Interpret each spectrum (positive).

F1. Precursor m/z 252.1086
strong (>30%): 136.062 [C5H6N5+ (C5H8O3 lost)] 137.046 [C5H5N4O+ (C5H9NO2 lost)] 234.953
medium (5-30%): 132.996 138.050 148.989 166.999 195.113 198.928 216.941
-> [M+H]+ of C10H13N5O3; best candidate, uncertain: Deoxyadenosine, Nc1ncnc2c1ncn2C1CC(O)C(CO)O1. (p = 0.61). It comes off at 1.5 min.
Possible structures for C10H13N5O3 [M+H]+ (probability): 61% Deoxyadenosine, Nc1ncnc2c1ncn2C1CC(O)C(CO)O1 | 5% cordycepin, Nc1ncnc2c1ncn2C1OC(CO)CC1O | 4% 5'-deoxyadenosine, CC1OC(n2cnc3c(N)ncnc32)C(O)C1O | 30% something else

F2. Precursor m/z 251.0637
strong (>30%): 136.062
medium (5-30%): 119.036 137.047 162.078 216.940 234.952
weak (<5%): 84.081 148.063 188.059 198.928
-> Small ions: 136.062 C5H6N5+. It comes off at 0.9 min.

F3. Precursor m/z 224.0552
strong (>30%): 162.055 [C9H8NO2+ (CH2O3 lost)]
medium (5-30%): 116.050 [C8H6N+ (C2H4O5 lost)] 134.060 [C8H8NO+ (C2H2O4 lost)] 144.045 [C9H6NO+ (CH4O4 lost)] 145.049 163.058 164.035 [C8H6NO3+ (C2H4O2 lost)]
weak (<5%): 85.030 89.039 106.065
-> Ion C10H10NO5+, likely [M+H]+ of C10H9NO5; structure open. (p = 0.88). It comes off at 1.1 min.
Possible structures for C10H9NO5 [M+H]+ (probability): 45% 2,3-dihydro-3,5-dihydroxy-2-oxo-3-indoleacetic acid, O=C(O)CC1(O)C(=O)Nc2ccc(O)cc21 | 55% something else

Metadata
Source: Mus musculus
Instrument: maXis
Preparation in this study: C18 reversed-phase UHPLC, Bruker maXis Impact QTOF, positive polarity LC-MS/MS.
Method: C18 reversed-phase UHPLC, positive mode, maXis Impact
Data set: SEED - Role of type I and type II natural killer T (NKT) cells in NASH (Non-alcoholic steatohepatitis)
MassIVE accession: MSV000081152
